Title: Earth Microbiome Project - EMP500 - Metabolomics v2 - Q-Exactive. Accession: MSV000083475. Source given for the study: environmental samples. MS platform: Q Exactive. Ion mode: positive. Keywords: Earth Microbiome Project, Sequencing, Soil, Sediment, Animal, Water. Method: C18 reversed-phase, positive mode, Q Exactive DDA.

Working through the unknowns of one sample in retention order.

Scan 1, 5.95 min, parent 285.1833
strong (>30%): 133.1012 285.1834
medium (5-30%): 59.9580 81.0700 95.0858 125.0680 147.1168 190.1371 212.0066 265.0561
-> Tentative composition C17H26NaO2+. Another ion of the same compound would help confirm this. Estimated probability 0.58.
Peak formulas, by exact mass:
- m/z 81.0700 C6H9+
- m/z 95.0858 C7H11+
- m/z 133.1012 C10H13+
- m/z 147.1168 C11H15+
- m/z 285.1834 precursor

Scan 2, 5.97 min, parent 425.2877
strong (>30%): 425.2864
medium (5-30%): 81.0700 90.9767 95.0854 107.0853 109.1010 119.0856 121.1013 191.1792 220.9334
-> Tentative composition C22H42NaO6+. Another ion of the same compound would help confirm this. Estimated probability 0.67.
Peak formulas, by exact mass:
- m/z 81.0700 C6H9+
- m/z 95.0854 C7H11+
- m/z 107.0853 C8H11+
- m/z 109.1010 C8H13+
- m/z 119.0856 C9H11+
- m/z 121.1013 C9H13+
- m/z 191.1792 C14H23+
- m/z 425.2864 precursor

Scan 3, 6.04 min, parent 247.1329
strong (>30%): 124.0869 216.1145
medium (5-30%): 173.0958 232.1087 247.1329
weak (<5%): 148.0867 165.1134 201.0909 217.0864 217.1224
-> Composition C15H19O3+; not identified further.

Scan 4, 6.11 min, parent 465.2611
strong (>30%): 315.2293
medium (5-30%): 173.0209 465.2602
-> Tentative composition C27H38NaO5+. Likely class: Prenol lipids. Estimated probability 0.76.
Peak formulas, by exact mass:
- m/z 173.0209 C8H6NaO3+
- m/z 315.2293 C19H32NaO2+
- m/z 465.2602 precursor

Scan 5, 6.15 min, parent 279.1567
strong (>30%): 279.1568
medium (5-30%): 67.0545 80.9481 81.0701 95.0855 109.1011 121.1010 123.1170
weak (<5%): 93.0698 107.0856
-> Tentative composition C14H24NaO4+. Estimated probability 0.59.
Peak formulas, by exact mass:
- m/z 67.0545 C5H7+
- m/z 81.0701 C6H9+
- m/z 93.0698 C7H9+
- m/z 95.0855 C7H11+
- m/z 107.0856 C8H11+
- m/z 109.1011 C8H13+
- m/z 121.1010 C9H13+
- m/z 123.1170 C9H15+
- m/z 279.1568 precursor

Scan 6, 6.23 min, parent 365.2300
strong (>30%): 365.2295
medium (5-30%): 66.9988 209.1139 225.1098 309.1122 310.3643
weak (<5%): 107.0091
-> Tentative composition C19H34NaO5+. Another ion of the same compound would help confirm this.

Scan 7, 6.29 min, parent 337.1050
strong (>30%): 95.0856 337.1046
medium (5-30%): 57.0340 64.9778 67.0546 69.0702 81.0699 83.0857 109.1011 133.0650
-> Likely formula C18H18O5 ([M+Na]+, ion C18H18NaO5+). Estimated probability 0.73.
Peak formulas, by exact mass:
- m/z 57.0340 C3H5O+
- m/z 67.0546 C5H7+
- m/z 69.0702 C5H9+
- m/z 81.0699 C6H9+
- m/z 83.0857 C6H11+
- m/z 95.0856 C7H11+
- m/z 109.1011 C8H13+
- m/z 133.0650 C9H9O+
- m/z 337.1046 precursor

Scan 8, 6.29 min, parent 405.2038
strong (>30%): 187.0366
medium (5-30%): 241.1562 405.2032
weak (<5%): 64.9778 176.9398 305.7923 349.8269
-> Tentative composition C24H30NaO4+. Another ion of the same compound would help confirm this. Estimated probability 0.66.
Peak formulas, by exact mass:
- m/z 187.0366 C9H8NaO3+
- m/z 241.1562 C15H22NaO+
- m/z 405.2032 precursor

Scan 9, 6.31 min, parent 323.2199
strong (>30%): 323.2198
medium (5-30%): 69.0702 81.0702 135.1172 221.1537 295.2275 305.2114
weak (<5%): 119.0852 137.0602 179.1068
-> Tentative composition C17H32NaO4+. The call may need more than this one scan. Estimated probability 0.70.
Peak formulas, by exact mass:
- m/z 69.0702 C5H9+
- m/z 81.0702 C6H9+
- m/z 119.0852 C9H11+
- m/z 135.1172 C10H15+
- m/z 137.0602 C8H9O2+
- m/z 221.1537 C14H21O2+
- m/z 323.2198 precursor

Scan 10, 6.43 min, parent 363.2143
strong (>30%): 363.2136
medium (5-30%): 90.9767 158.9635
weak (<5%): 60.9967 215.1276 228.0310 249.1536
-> Composition C19H32NaO5+; not identified further. A better scan would help confirm this.

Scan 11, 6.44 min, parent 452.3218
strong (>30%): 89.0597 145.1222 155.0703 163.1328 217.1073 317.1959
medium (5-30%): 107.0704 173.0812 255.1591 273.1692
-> Likely Bis[2-(2-butoxyethoxy)ethyl] hexandioate, CCCCOCCOCCOC(=O)CCCCC(=O)OCCOCCOCCCC (C22H42O8, [M+NH4]+). Estimated probability 0.71.
Peak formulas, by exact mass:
- m/z 89.0597 C4H9O2+
- m/z 107.0704 C4H11O3+
- m/z 145.1222 C8H17O2+
- m/z 155.0703 C8H11O3+
- m/z 163.1328 C8H19O3+
- m/z 173.0812 C8H13O4+
- m/z 217.1073 C10H17O5+
Chance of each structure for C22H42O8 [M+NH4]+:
- 71% Bis[2-(2-butoxyethoxy)ethyl] hexandioate, CCCCOCCOCCOC(=O)CCCCC(=O)OCCOCCOCCCC
- 3% bis[2-(2-butoxyethoxy)ethyl] 2-propylpropanedioate, CCCCOCCOCCOC(=O)C(CCC)C(=O)OCCOCCOCCCC
- 26% something else

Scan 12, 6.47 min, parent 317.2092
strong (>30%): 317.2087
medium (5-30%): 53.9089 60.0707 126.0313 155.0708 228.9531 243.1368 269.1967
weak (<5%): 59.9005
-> Tentative composition C18H30NaO3+. A better scan would help confirm this.

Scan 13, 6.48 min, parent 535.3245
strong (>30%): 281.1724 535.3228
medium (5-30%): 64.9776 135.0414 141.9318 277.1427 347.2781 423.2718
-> Tentative composition C28H48NaO8+. Estimated probability 0.71.
Peak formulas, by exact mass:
- m/z 135.0414 C6H8NaO2+
- m/z 277.1427 C16H21O4+
- m/z 281.1724 C14H26NaO4+
- m/z 347.2781 C19H39O5+
- m/z 423.2718 C22H40NaO6+
- m/z 535.3228 precursor

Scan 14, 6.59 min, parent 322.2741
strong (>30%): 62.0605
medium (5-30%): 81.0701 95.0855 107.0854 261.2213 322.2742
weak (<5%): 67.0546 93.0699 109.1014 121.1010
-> A weak lead: NAE 18:3, C20H35NO2, [M+H]+. Estimated probability 0.98.
Peak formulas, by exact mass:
- m/z 62.0605 C2H8NO+
- m/z 67.0546 C5H7+
- m/z 81.0701 C6H9+
- m/z 93.0699 C7H9+
- m/z 95.0855 C7H11+
- m/z 107.0854 C8H11+
- m/z 109.1014 C8H13+
- m/z 121.1010 C9H13+
- m/z 261.2213 C18H29O+ (loss of C2H7NO)
- m/z 322.2742 precursor

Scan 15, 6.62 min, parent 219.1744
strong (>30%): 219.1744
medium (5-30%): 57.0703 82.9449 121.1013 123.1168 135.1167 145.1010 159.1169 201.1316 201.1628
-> Composition C15H23O+; not identified further. Estimated probability 1.00.
Peak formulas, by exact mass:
- m/z 57.0703 C4H9+
- m/z 121.1013 C9H13+ (loss of C6H10O)
- m/z 123.1168 C9H15+ (loss of C6H8O)
- m/z 135.1167 C10H15+ (loss of C5H8O)
- m/z 145.1010 C11H13+ (loss of C4H10O)
- m/z 159.1169 C12H15+ (loss of C3H8O)
- m/z 219.1744 precursor

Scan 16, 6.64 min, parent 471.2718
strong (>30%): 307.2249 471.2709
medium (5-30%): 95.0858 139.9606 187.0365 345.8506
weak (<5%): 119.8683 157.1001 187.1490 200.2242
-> Tentative composition C26H40NaO6+. Estimated probability 0.72.
Peak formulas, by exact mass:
- m/z 95.0858 C7H11+
- m/z 187.0365 C9H8NaO3+
- m/z 187.1490 C14H19+
- m/z 307.2249 C17H32NaO3+
- m/z 471.2709 precursor

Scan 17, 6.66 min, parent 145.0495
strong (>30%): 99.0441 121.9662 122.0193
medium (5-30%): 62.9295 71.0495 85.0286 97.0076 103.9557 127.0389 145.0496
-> Composition C6H9O4+; not identified further. Much of the strong signal is not assigned to this ion.

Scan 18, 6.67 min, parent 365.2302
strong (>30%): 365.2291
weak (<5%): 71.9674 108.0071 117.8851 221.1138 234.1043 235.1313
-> Composition C19H34NaO5+; not identified further. A better scan would help confirm this.

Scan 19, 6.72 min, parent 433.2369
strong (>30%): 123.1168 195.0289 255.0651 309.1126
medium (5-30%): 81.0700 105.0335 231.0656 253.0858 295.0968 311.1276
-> Tentative composition C28H33O4+. Estimated probability 0.74.
Peak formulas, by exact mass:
- m/z 81.0700 C6H9+
- m/z 105.0335 C7H5O+
- m/z 123.1168 C9H15+
- m/z 231.0656 C13H11O4+
- m/z 253.0858 C16H13O3+
- m/z 255.0651 C15H11O4+
- m/z 295.0968 C18H15O4+
- m/z 309.1126 C19H17O4+
- m/z 311.1276 C19H19O4+

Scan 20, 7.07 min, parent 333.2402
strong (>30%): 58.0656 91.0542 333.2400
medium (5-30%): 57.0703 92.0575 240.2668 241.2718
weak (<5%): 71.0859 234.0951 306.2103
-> Tentative composition C19H34NaO3+. A better scan would help confirm this.

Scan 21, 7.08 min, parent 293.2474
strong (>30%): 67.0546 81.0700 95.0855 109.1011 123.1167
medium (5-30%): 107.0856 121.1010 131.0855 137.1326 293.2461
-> Likely the lipid FA 18:3 methyl ester (C19H32O2, [M+H]+). Estimated probability 0.73.
Peak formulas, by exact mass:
- m/z 67.0546 C5H7+
- m/z 81.0700 C6H9+
- m/z 95.0855 C7H11+
- m/z 107.0856 C8H11+
- m/z 109.1011 C8H13+
- m/z 121.1010 C9H13+
- m/z 123.1167 C9H15+
- m/z 131.0855 C10H11+
- m/z 137.1326 C10H17+
- m/z 293.2461 precursor

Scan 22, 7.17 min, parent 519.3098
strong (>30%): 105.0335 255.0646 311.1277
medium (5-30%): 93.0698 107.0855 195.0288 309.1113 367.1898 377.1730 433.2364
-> Likely formula C33H42O5 ([M+H]+, ion C33H43O5+). Estimated probability 0.80.
Peak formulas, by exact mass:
- m/z 93.0698 C7H9+
- m/z 105.0335 C7H5O+
- m/z 107.0855 C8H11+
- m/z 195.0288 C9H7O5+
- m/z 255.0646 C15H11O4+
- m/z 309.1113 C19H17O4+
- m/z 311.1277 C19H19O4+
- m/z 367.1898 C23H27O4+
- m/z 433.2364 C28H33O4+ (loss of C5H10O)

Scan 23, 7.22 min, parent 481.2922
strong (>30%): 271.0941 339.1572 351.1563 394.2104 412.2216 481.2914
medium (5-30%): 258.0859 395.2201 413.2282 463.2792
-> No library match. Formula candidates: C23H46O8P+, score 0.80; C28H42NaO5+, score 0.17. If right, neutral C23H45O8P, [M+H]+. Assuming C23H46O8P+: peaks explained: 395.2201 C18H36O7P+, 351.1563 C15H28O7P+, 339.1572 C14H28O7P+, 271.0941 C9H20O7P+.

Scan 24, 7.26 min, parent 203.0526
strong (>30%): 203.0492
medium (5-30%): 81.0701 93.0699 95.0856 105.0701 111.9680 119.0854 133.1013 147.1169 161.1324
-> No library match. No formula scored well. Low-mass fragments fit 105.0701 C8H9+.

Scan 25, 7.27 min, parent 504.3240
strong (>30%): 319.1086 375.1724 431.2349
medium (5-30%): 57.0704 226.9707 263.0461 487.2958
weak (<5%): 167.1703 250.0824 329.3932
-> [M+NH4]+ of C29H43O4P; best candidate, uncertain: CC(C)(C)c1cc2c(c(C(C)(C)C)c1)OP(=O)(O)Oc1c(cc(C(C)(C)C)cc1C(C)(C)C)C2. Estimated probability 0.62.
Peak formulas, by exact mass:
- m/z 57.0704 C4H9+
- m/z 263.0461 C13H12O4P+
- m/z 319.1086 C17H20O4P+
- m/z 375.1724 C21H28O4P+
- m/z 431.2349 C25H36O4P+ (loss of C4H11N)
- m/z 487.2958 C29H44O4P+ (loss of NH3)
Chance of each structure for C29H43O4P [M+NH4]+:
- 62% CC(C)(C)c1cc2c(c(C(C)(C)C)c1)OP(=O)(O)Oc1c(cc(C(C)(C)C)cc1C(C)(C)C)C2
- 38% something else

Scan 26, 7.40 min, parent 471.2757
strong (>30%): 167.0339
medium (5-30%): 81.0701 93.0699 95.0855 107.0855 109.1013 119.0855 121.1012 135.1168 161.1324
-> Tentative composition C28H39O6+. Another ion of the same compound would help confirm this. Estimated probability 0.53.
Peak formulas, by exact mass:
- m/z 81.0701 C6H9+
- m/z 93.0699 C7H9+
- m/z 95.0855 C7H11+
- m/z 107.0855 C8H11+
- m/z 109.1013 C8H13+
- m/z 119.0855 C9H11+
- m/z 121.1012 C9H13+
- m/z 135.1168 C10H15+
- m/z 161.1324 C12H17+
- m/z 167.0339 C8H7O4+

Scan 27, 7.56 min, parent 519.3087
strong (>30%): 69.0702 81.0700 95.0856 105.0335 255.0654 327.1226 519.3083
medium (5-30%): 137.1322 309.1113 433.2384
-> Tentative composition C33H43O5+. Another ion of the same compound would help confirm this. Estimated probability 0.88.
Peak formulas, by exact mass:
- m/z 69.0702 C5H9+
- m/z 81.0700 C6H9+
- m/z 95.0856 C7H11+
- m/z 105.0335 C7H5O+
- m/z 137.1322 C10H17+
- m/z 255.0654 C15H11O4+
- m/z 309.1113 C19H17O4+
- m/z 327.1226 C19H19O5+
- m/z 433.2384 C28H33O4+ (loss of C5H10O)
- m/z 519.3083 precursor

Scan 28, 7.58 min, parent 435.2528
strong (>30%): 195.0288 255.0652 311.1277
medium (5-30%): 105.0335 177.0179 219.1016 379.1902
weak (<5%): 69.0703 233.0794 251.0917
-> Likely formula C28H34O4 ([M+H]+, ion C28H35O4+). Likely class: Benzene and substituted derivatives. Estimated probability 0.72.
Peak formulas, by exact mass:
- m/z 105.0335 C7H5O+
- m/z 177.0179 C9H5O4+
- m/z 219.1016 C13H15O3+
- m/z 255.0652 C15H11O4+
- m/z 311.1277 C19H19O4+
- m/z 379.1902 C24H27O4+ (loss of C4H8)

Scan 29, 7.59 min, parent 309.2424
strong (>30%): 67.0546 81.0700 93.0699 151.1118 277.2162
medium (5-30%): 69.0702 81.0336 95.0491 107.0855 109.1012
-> Likely the lipid FA 18:3;O methyl ester (C19H32O3, [M+H]+). Estimated probability 0.75.
Peak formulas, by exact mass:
- m/z 67.0546 C5H7+
- m/z 69.0702 C5H9+
- m/z 81.0336 C5H5O+
- m/z 81.0700 C6H9+
- m/z 93.0699 C7H9+
- m/z 95.0491 C6H7O+
- m/z 107.0855 C8H11+
- m/z 109.1012 C8H13+
- m/z 151.1118 C10H15O+
- m/z 277.2162 C18H29O2+ (loss of CH4O)

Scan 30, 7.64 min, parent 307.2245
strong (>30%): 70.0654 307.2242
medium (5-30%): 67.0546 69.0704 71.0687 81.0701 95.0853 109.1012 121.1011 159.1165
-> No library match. No formula scored well. Low-mass fragments fit 159.1165 C12H15+, 109.1012 C8H13+, 95.0853 C7H11+, 81.0701 C6H9+, 70.0654 C4H8N+, 69.0704 C5H9+, 67.0546 C5H7+.
